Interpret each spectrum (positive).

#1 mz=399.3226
58.0657 (19) C3H8N+ / 67.0547 (9) C5H7+ / 70.0655 (100) C4H8N+ / 81.0702 (19) C6H9+ / 88.0759 (8) C4H10NO+ /
95.0857 (19) C7H11+ / 107.0857 (7) C8H11+ / 109.1013 (10) C8H13+ / 121.1013 (8) C9H13+ / 133.1014 (7) C10H13+ /
135.1170 (7) C10H15+ / 145.1014 (7) C11H13+ / 147.1171 (8) C11H15+ / 159.1171 (6) C12H15+ / 161.1328 (6) C12H17+ /
231.2111 (7) / 253.1955 (21) C19H25+ (loss of C3H18N2O4) / 254.1988 (10) / 316.2640 (11) C21H34NO+ (loss of CH9NO3) / 327.2324 (37) /
328.2357 (24) / 334.2745 (11) C21H36NO2+ (loss of CH7NO2) / 345.2431 (22) / 346.2465 (14) / 363.3011 (52) C22H39N2O2+ (loss of 2 H2O) /
364.3044 (15) / 381.3117 (24) C22H41N2O3+ (loss of H2O) / 382.3152 (6)
Annotation?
Likely formula C22H42N2O4 ([M+H]+, ion C22H43N2O4+). Confidence 0.81. RT 224 s.

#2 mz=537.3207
60.0813 (31) C3H10N+ / 81.0701 (25) C6H9+ / 85.0286 (100) C4H5O2+ / 93.0701 (14) C7H9+ / 95.0856 (23) C7H11+ /
97.0651 (11) C6H9O+ / 97.1014 (11) C7H13+ / 107.0857 (21) C8H11+ / 109.0650 (15) C7H9O+ / 109.1013 (16) C8H13+ /
111.0807 (10) C7H11O+ / 119.0859 (14) C9H11+ / 121.1012 (24) C9H13+ / 123.1171 (10) C9H15+ / 126.0222 (77) C2H8NO3S+ /
133.1014 (16) C10H13+ / 135.1170 (18) C10H15+ / 137.0963 (10) C9H13O+ / 144.1020 (19) C7H14NO2+ / 145.1013 (11) C11H13+ /
147.1168 (9) C11H15+ / 149.0963 (14) C10H13O+ / 159.1171 (14) C12H15+ / 231.1132 (10) C13H15N2O2+ / 283.1659 (10) C14H23N2O4+ /
287.2225 (14) C16H31O4+ / 412.3046 (20) / 537.3201 (18) precursor
Best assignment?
Likely formula C25H48N2O8S ([M+H]+, ion C25H49N2O8S+). A better scan would help confirm this. Confidence 0.92. RT 217 s.
Ranked candidates for C25H48N2O8S [M+H]+: 0.19 C[N+](C)(C)CC(CC(=O)[O-])OC(=O)CCCCCCCCCCCCCCC(=O)NCCS(=O)(=O)O (in silico); 0.81 not listed

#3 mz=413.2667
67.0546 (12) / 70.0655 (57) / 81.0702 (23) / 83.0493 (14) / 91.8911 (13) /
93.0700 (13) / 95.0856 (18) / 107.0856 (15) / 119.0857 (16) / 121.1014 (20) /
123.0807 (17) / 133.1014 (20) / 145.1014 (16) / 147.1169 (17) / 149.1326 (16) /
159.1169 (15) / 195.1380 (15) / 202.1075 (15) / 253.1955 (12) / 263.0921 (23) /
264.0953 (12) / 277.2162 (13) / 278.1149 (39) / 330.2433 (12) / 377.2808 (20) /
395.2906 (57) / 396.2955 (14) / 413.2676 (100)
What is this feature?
Fragments with one fitting formula: 159.1169 C12H15+, 149.1326 C11H17+, 147.1169 C11H15+, 145.1014 C11H13+, 133.1014 C10H13+, 123.0807 C8H11O+, 121.1014 C9H13+, 119.0857 C9H11+, 107.0856 C8H11+, 95.0856 C7H11+, 93.0700 C7H9+, 83.0493 C5H7O+, 81.0702 C6H9+, 70.0655 C4H8N+, 67.0546 C5H7+. Commonly read as 70.0655 (proline immonium), though other structures fit. RT 218 s.

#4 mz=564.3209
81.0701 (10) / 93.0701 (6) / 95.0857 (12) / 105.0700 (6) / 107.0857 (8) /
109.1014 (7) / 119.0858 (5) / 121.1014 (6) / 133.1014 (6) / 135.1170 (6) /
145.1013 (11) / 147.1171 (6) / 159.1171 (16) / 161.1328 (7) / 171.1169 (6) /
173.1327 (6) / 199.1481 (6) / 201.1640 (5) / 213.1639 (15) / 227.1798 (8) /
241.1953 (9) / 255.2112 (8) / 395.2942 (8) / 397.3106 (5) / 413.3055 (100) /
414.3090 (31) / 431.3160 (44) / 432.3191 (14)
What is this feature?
Likely formula C27H46O9S ([M+NH4]+, ion C27H50NO9S+). RT 222 s.

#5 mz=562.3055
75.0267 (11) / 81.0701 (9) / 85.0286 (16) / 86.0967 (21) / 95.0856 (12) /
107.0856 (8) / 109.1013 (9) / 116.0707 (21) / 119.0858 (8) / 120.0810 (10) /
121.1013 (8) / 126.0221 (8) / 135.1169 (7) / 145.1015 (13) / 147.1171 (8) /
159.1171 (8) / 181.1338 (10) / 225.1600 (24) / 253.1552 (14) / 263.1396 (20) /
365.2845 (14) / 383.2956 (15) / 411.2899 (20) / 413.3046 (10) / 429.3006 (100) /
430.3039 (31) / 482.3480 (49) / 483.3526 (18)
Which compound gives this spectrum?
Best ion formula, uncertain: C27H48NO9S+. A better scan would help confirm this. RT 225 s.

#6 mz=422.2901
67.0547 (13) C5H7+ / 81.0702 (26) C6H9+ / 93.0702 (17) C7H9+ / 95.0856 (42) C7H11+ / 105.0701 (14) C8H9+ /
107.0856 (18) C8H11+ / 109.1014 (21) C8H13+ / 119.0857 (18) C9H11+ / 121.1012 (16) C9H13+ / 123.0806 (14) C8H11O+ /
125.0961 (15) C8H13O+ / 133.1014 (13) C10H13+ / 145.1014 (14) C11H13+ / 147.1174 (18) C11H15+ / 149.0963 (12) C10H13O+ /
157.1016 (16) C12H13+ / 159.1171 (21) C12H15+ / 225.1640 (12) C17H21+ (loss of C7H19NO5) / 333.2222 (15) C24H29O+ (loss of H11NO4) / 335.2371 (23) /
351.2325 (40) C24H31O2+ (loss of H9NO3) / 353.2480 (100) / 369.2427 (47) C24H33O3+ (loss of 2 H2O + NH3) / 371.2586 (67) / 387.2536 (70) C24H35O4+ (loss of H2O + NH3) /
388.2564 (12) / 389.2694 (15) / 405.2637 (15) C24H37O5+ (loss of NH3)
What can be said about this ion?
Best ion formula, uncertain: C24H40NO5+. Another ion of the same compound would help confirm this. Confidence 0.83. RT 226 s.

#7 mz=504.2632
81.0701 (50) C6H9+ / 93.0700 (46) C7H9+ / 95.0857 (75) C7H11+ / 105.0700 (35) C8H9+ / 107.0857 (55) C8H11+ /
109.1015 (36) C8H13+ / 119.0857 (24) C9H11+ / 121.1014 (46) C9H13+ / 131.0858 (27) C10H11+ / 133.1014 (36) C10H13+ /
135.1171 (28) C10H15+ / 145.1016 (39) C11H13+ / 147.1171 (30) C11H15+ / 149.1326 (24) C11H17+ / 159.1171 (50) C12H15+ /
161.1328 (24) C12H17+ / 175.1483 (25) C13H19+ / 185.1327 (28) C14H17+ / 189.1276 (26) C13H17O+ / 199.1479 (35) C15H19+ /
213.1640 (27) C16H21+ / 335.2375 (40) / 353.2480 (100) / 354.2509 (29) / 355.2633 (100) /
371.2586 (68) / 373.2731 (26) / 389.2695 (59)
Annotation?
Best ion formula, uncertain: C24H42NO8S+. The call may need more than this one scan. Confidence 0.55. RT 224 s.

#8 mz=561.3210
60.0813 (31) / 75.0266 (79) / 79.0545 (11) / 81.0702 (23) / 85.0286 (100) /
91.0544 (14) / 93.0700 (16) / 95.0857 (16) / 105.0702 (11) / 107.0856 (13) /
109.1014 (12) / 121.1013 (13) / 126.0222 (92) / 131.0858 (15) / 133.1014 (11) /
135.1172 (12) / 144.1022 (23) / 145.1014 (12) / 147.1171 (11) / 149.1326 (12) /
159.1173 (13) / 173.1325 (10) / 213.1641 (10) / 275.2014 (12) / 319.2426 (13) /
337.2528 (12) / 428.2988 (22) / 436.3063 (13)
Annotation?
Fragments with one fitting formula: 173.1325 C13H17+, 159.1173 C12H15+, 149.1326 C11H17+, 147.1171 C11H15+, 145.1014 C11H13+, 144.1022 C7H14NO2+, 135.1172 C10H15+, 133.1014 C10H13+, 131.0858 C10H11+, 121.1013 C9H13+, 109.1014 C8H13+, 107.0856 C8H11+, 105.0702 C8H9+, 95.0857 C7H11+, 93.0700 C7H9+, 91.0544 C7H7+, 85.0286 C4H5O2+, 81.0702 C6H9+, 79.0545 C6H7+, 60.0813 C3H10N+. Commonly read as 85.0286 (the acylcarnitine marker), though other structures fit. Ranked ion formulas (unconfirmed): C27H49N2O8S+ 0.24. RT 222 s.

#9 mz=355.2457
67.0546 (1) C5H7+ / 69.0702 (1) C5H9+ / 79.0544 (1) C6H7+ / 81.0701 (4) C6H9+ / 93.0700 (3) C7H9+ /
95.0856 (4) C7H11+ / 99.0442 (1) C5H7O2+ / 105.0701 (3) C8H9+ / 107.0857 (3) C8H11+ / 109.1014 (3) C8H13+ /
119.0858 (2) C9H11+ / 121.1015 (3) C9H13+ / 123.1169 (2) C9H15+ / 131.0857 (2) C10H11+ / 133.1014 (4) C10H13+ /
135.1170 (3) C10H15+ / 145.1014 (3) C11H13+ / 147.1170 (2) C11H15+ / 149.0963 (2) C10H13O+ / 157.1013 (1) C12H13+ (loss of C6H23NaO5) /
159.1170 (3) C12H15+ (loss of C6H21NaO5) / 161.1328 (2) C12H17+ (loss of C6H19NaO5) / 173.1328 (1) C13H17+ (loss of C5H19NaO5) / 189.1638 (2) C14H21+ (loss of C4H15NaO5) / 199.1479 (1) C15H19+ (loss of C3H17NaO5) /
200.2010 (1) / 213.1643 (2) C16H21+ (loss of C2H15NaO5) / 355.2458 (100) precursor
What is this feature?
Likely formula C18H36O5 ([M+Na]+, ion C18H36NaO5+). Another ion of the same compound would help confirm this. Confidence 0.90. RT 219 s.

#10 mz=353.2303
69.0703 (2) C5H9+ / 81.0702 (5) C6H9+ / 93.0699 (3) C7H9+ / 95.0858 (4) C7H11+ / 101.0597 (2) C5H9O2+ /
105.0700 (3) C8H9+ / 107.0856 (4) C8H11+ / 109.1013 (3) C8H13+ / 119.0857 (4) C9H11+ / 121.1013 (3) C9H13+ /
123.0807 (2) C8H11O+ / 131.0858 (3) C10H11+ / 133.1013 (4) C10H13+ / 135.1169 (3) C10H15+ / 145.1014 (5) C11H13+ /
147.1170 (3) C11H15+ / 157.1014 (4) C12H13+ (loss of C6H21NaO5) / 159.1171 (5) C12H15+ (loss of C6H19NaO5) / 161.1323 (3) C12H17+ (loss of C6H17NaO5) / 171.1170 (3) C13H15+ (loss of C5H19NaO5) /
197.1325 (2) C15H17+ (loss of C3H17NaO5) / 199.1483 (3) C15H19+ (loss of C3H15NaO5) / 209.1329 (2) / 211.1481 (2) C16H19+ (loss of C2H15NaO5) / 213.1639 (3) C16H21+ (loss of C2H13NaO5) /
245.1540 (2) / 299.2010 (3) / 353.2301 (100) precursor
Which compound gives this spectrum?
Likely formula C18H34O5 ([M+Na]+, ion C18H34NaO5+). A better scan would help confirm this. Confidence 0.71. RT 221 s.

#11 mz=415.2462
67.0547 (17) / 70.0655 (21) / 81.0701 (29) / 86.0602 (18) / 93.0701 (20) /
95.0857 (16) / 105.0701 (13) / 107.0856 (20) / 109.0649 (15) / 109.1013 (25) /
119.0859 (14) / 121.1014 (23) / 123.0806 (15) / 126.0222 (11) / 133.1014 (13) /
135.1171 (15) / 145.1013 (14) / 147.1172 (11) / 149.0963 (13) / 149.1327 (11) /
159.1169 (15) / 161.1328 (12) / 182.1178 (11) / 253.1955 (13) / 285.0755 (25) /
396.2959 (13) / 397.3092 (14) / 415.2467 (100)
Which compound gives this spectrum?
Fragments with one fitting formula: 161.1328 C12H17+, 159.1169 C12H15+, 149.1327 C11H17+, 149.0963 C10H13O+, 147.1172 C11H15+, 145.1013 C11H13+, 135.1171 C10H15+, 133.1014 C10H13+, 123.0806 C8H11O+, 121.1014 C9H13+, 119.0859 C9H11+, 109.1013 C8H13+, 109.0649 C7H9O+, 107.0856 C8H11+, 105.0701 C8H9+, 95.0857 C7H11+, 93.0701 C7H9+, 86.0602 C4H8NO+, 81.0701 C6H9+, 70.0655 C4H8N+, 67.0547 C5H7+. Commonly read as 70.0655 (proline immonium), though other structures fit. RT 217 s.

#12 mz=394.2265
55.0548 (13) C4H7+ / 67.0546 (15) C5H7+ / 69.0703 (9) C5H9+ / 70.0655 (48) / 71.0859 (9) C5H11+ /
81.0701 (16) C6H9+ / 83.0858 (20) C6H11+ / 87.0918 (19) / 88.0759 (10) / 93.0701 (9) C7H9+ /
95.0857 (11) C7H11+ / 97.1013 (58) C7H13+ / 99.0806 (9) C6H11O+ / 107.0857 (19) C8H11+ / 109.1014 (9) C8H13+ /
125.0963 (78) C8H13O+ / 135.0807 (9) C9H11O+ / 151.1120 (10) C10H15O+ / 161.1328 (9) C12H17+ / 171.1018 (54) C9H15O3+ /
189.1123 (100) C9H17O4+ / 190.1159 (9) / 277.2166 (72) / 278.2200 (14) / 295.2273 (19) C18H31O3+ (loss of H5NO3S) /
330.2428 (8) / 359.2699 (11) / 377.2804 (20)
Annotation?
The ion is C18H36NO6S+. A better scan would help confirm this. Confidence 0.93. RT 220 s.

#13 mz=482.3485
81.0702 (36) C6H9+ / 93.0701 (37) C7H9+ / 95.0857 (39) C7H11+ / 105.0700 (26) C8H9+ / 107.0857 (38) C8H11+ /
109.1015 (36) C8H13+ / 135.1170 (26) C10H15+ / 145.1013 (32) C11H13+ / 147.1171 (33) C11H15+ / 157.1015 (27) C12H13+ /
159.1174 (36) C12H15+ / 161.1326 (29) C12H17+ / 169.1014 (24) C13H13+ / 175.1122 (31) C12H15O+ / 209.1328 (25) C16H17+ /
211.1484 (37) C16H19+ / 251.1798 (36) C19H23+ / 253.1956 (66) C19H25+ / 255.2108 (34) C19H27+ / 269.1907 (29) /
271.2060 (46) / 359.1608 (31) / 393.2794 (61) C27H37O2+ (loss of H11NO4) / 395.2954 (26) / 411.2897 (96) C27H39O3+ (loss of H9NO3) /
412.2932 (29) / 429.3005 (100) C27H41O4+ (loss of 2 H2O + NH3) / 430.3028 (33)
Which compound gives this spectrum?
The ion is C27H48NO6+. A better scan would help confirm this. Confidence 0.96. RT 218 s.

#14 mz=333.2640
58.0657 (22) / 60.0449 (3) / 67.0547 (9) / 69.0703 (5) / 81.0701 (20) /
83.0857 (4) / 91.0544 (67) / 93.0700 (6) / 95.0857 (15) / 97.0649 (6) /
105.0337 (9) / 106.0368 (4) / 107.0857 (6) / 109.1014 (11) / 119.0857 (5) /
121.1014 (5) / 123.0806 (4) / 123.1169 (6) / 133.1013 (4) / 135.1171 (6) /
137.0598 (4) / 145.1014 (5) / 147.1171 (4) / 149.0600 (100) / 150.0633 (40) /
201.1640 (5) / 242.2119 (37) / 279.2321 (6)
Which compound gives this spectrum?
Likely formula C18H36O5 ([M+H]+, ion C18H37O5+). RT 221 s.

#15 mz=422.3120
67.0547 (35) C5H7+ / 81.0702 (62) C6H9+ / 93.0700 (30) C7H9+ / 95.0856 (31) C7H11+ / 99.0806 (28) C6H11O+ /
107.0857 (28) C8H11+ / 109.1013 (33) C8H13+ / 119.0858 (23) C9H11+ / 121.1014 (26) C9H13+ / 123.1170 (41) C9H15+ /
125.0964 (32) C8H13O+ / 143.0858 (47) C11H11+ / 145.1014 (28) C11H13+ / 147.1172 (23) C11H15+ / 151.1122 (22) C10H15O+ /
155.1068 (30) C9H15O2+ / 157.1015 (30) C12H13+ / 159.1171 (26) C12H15+ / 161.1327 (26) C12H17+ / 173.1175 (38) C9H17O3+ /
189.1124 (25) C9H17O4+ / 225.1643 (100) C17H21+ (loss of C4H23NO7) / 277.2164 (42) C18H29O2+ (loss of C3H15NO5) / 351.2325 (36) / 353.2484 (60) /
369.2435 (53) / 371.2593 (64) / 389.2695 (24)
Which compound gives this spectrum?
Likely the lipid MG 18:1;O3 (C21H40O7, [M+NH4]+). A better scan would help confirm this. Confidence 0.78. RT 219 s.

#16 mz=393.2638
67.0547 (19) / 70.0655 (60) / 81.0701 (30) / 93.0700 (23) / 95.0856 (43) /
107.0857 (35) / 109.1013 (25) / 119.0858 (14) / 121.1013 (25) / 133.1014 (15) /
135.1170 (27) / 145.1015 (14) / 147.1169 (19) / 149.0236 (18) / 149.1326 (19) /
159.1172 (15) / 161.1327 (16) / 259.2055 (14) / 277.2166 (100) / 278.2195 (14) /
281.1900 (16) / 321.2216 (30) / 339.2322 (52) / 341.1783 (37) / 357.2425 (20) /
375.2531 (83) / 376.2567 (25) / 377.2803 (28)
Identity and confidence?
Neutral losses: H2O to 375.2531, 2 H2O to 357.2425, 3 H2O to 339.2322. Fragments with one fitting formula: 161.1327 C12H17+, 159.1172 C12H15+, 149.1326 C11H17+, 147.1169 C11H15+, 145.1015 C11H13+, 135.1170 C10H15+, 133.1014 C10H13+, 121.1013 C9H13+, 119.0858 C9H11+, 109.1013 C8H13+, 107.0857 C8H11+, 95.0856 C7H11+, 93.0700 C7H9+, 81.0701 C6H9+, 70.0655 C4H8N+, 67.0547 C5H7+. Commonly read as 70.0655 (proline immonium), though other structures fit. RT 217 s.

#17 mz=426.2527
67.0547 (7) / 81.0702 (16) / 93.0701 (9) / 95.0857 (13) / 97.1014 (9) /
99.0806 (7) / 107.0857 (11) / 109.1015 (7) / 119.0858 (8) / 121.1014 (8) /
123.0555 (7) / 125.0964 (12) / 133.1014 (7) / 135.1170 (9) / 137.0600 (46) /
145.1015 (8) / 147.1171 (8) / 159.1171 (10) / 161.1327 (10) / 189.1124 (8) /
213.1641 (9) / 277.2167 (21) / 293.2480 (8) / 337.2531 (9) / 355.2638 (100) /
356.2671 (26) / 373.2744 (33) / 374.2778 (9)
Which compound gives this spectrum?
Fragments with one fitting formula: 161.1327 C12H17+, 159.1171 C12H15+, 147.1171 C11H15+, 145.1015 C11H13+, 137.0600 C8H9O2+, 135.1170 C10H15+, 133.1014 C10H13+, 125.0964 C8H13O+, 123.0555 C6H7N2O+, 121.1014 C9H13+, 119.0858 C9H11+, 109.1015 C8H13+, 107.0857 C8H11+, 99.0806 C6H11O+, 97.1014 C7H13+, 95.0857 C7H11+, 93.0701 C7H9+, 81.0702 C6H9+, 67.0547 C5H7+. RT 216 s.

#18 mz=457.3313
81.0702 (9) C6H9+ / 85.0286 (6) C4H5O2+ / 93.0700 (7) C7H9+ / 95.0856 (8) C7H11+ / 107.0858 (6) C8H11+ /
109.1014 (6) C8H13+ / 119.0858 (5) C9H11+ / 121.1013 (6) C9H13+ / 123.1170 (4) / 125.0963 (4) C8H13O+ /
133.1013 (4) C10H13+ / 137.0963 (4) / 143.1068 (4) C8H15O2+ / 145.1012 (3) / 147.1171 (4) C11H15+ /
149.0964 (100) C10H13O+ / 150.0999 (10) / 151.0755 (6) C9H11O2+ / 162.0553 (3) / 165.0913 (3) /
175.1119 (4) / 189.1277 (13) C13H17O+ / 191.1072 (3) / 201.1278 (12) C14H17O+ / 203.1434 (11) C14H19O+ /
231.1135 (6) / 245.1541 (16) C16H21O2+ / 457.3293 (12) precursor
Which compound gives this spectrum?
Best ion formula, uncertain: C29H45O4+. Confidence 0.78. RT 221 s.

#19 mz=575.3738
67.0547 (12) C5H7+ / 75.0267 (40) C3H7S+ / 81.0702 (16) C6H9+ / 95.0857 (38) C7H11+ / 97.1013 (20) C7H13+ /
107.0857 (20) C8H11+ / 109.1014 (15) C8H13+ / 126.0222 (100) C2H8NO3S+ / 131.0858 (12) C10H11+ / 135.1170 (14) C10H15+ /
145.1014 (18) C11H13+ / 147.1169 (19) C11H15+ / 159.1171 (30) C12H15+ / 161.1328 (12) C12H17+ / 185.1326 (13) C14H17+ /
191.1429 (21) C13H19O+ / 201.1641 (17) C15H21+ / 213.1643 (33) C16H21+ / 227.1794 (15) C17H23+ / 241.1951 (16) C18H25+ /
248.0955 (31) C10H18NO4S+ / 250.1112 (18) C10H20NO4S+ / 253.1950 (22) C19H25+ / 255.2114 (24) C19H27+ / 316.1585 (24) C15H26NO4S+ /
379.2997 (20) / 444.2942 (13) C27H42NO2S+ (loss of C2H13NO5) / 504.3154 (25) C29H46NO4S+ (loss of H9NO3)
What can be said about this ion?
Tentatively CC(CCCC(C)C1CCC2C3C(O)CC4CC(O)CCC4(C)C3CC(O)C12C)C(=O)NCCS(=O)(=O)O or a related isomer (C29H51NO7S, [M+NH4]+). Confidence 0.52. RT 219 s.
Ranked candidates for C29H51NO7S [M+NH4]+: 0.25 CC(CCCC(C)C1CCC2C3C(O)CC4CC(O)CCC4(C)C3CC(O)C12C)C(=O)NCCS(=O)(=O)O; 0.75 not listed

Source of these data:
Source: Mus musculus
Instrument: Q Exactive
Study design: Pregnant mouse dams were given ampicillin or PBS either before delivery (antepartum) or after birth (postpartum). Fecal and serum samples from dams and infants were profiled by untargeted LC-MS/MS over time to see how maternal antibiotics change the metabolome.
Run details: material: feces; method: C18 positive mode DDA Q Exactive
Data set: Maternal Infant Mouse Antibiotics
Tags: antibiotics, milk
